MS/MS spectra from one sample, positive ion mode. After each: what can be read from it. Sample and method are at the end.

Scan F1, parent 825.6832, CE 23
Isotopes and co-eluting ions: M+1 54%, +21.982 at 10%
(807.6629) 20 | (766.5298) 49
(684.5993) 43 | (642.5499) 31
(184.0731) 999 <C5H15NO4P+>
-> Ion formula probably C48H94N2O6P+. It comes off at 8.3 min.

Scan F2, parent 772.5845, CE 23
(184.0731) 999 <C5H15NO4P+>
-> C43H83NO8P+; most likely C43H82NO8P as [M+H]+. No structure assigned. Class: Glycerophospholipids. This scan alone may not settle the call. The spectrum may be mixed. It comes off at 8.3 min.

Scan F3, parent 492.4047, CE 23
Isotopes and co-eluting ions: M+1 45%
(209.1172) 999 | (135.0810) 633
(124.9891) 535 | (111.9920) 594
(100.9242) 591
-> Ion formula probably C30H54NO4+. It comes off at 8.3 min.

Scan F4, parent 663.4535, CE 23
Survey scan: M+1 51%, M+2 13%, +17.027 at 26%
(663.4521) 365 <C42H64O4P+ precursor> | (608.3937) 31
(607.3901) 999 <C38H56O4P+> | (552.3320) 25
(551.3276) 782 <C34H48O4P+> | (495.2651) 231 <C30H40O4P+>
(381.3560) 34 | (380.3516) 42
-> [M+H]+ of C42H63O4P, probably Tris(2,4-di-tert-butylphenyl)phosphate, CC(C)(C)c1ccc(OP(=O)(Oc2ccc(C(C)(C)C)cc2C(C)(C)C)Oc2ccc(C(C)(C)C)cc2C(C)(C)C)c(C(C)(C)C)c1. Class: Organic phosphoric acids and derivatives. It comes off at 8.3 min.
Ranked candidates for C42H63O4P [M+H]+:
- Tris(2,4-di-tert-butylphenyl)phosphate, CC(C)(C)c1ccc(OP(=O)(Oc2ccc(C(C)(C)C)cc2C(C)(C)C)Oc2ccc(C(C)(C)C)cc2C(C)(C)C)c(C(C)(C)C)c1, p=78%
- not listed, p=22%

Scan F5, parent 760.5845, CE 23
(184.0732) 999 <C5H15NO4P+>
-> C42H83NO8P+; most likely C42H82NO8P as [M+H]+. No structure assigned. Class: Glycerophospholipids. This scan alone may not settle the call. The spectrum may be mixed. It comes off at 8.3 min.

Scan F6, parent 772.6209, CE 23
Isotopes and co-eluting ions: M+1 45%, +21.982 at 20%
(772.6239) 142 <C44H87NO7P+ precursor> | (184.0732) 999 <C5H15NO4P+>
-> Likely the lipid PC O-36:2 (C44H86NO7P, [M+H]+). This scan alone may not settle the call. It comes off at 8.4 min.

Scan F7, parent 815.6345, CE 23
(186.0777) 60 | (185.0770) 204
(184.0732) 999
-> Likely the lipid PC 38:2 (C46H88NO8P, [M+H]+). The selected precursor is its M+1 isotope peak. The spectrum may be mixed. It comes off at 8.4 min.

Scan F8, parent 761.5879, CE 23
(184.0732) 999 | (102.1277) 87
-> Likely the lipid PC 34:1 (C42H82NO8P, [M+H]+). The selected precursor is its M+1 isotope peak. It comes off at 8.5 min.

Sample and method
Species: Homo sapiens
MS platform: Thermo Orbitrap Exploris 240
Run details: time: 48 hours post infection; treatment: mock infection; strain: HFF-hTERT fibroblasts; material: cultured fibroblast cells; infection status: Uninfected; sample source: Primary human fibroblast cells (HFF)
Project: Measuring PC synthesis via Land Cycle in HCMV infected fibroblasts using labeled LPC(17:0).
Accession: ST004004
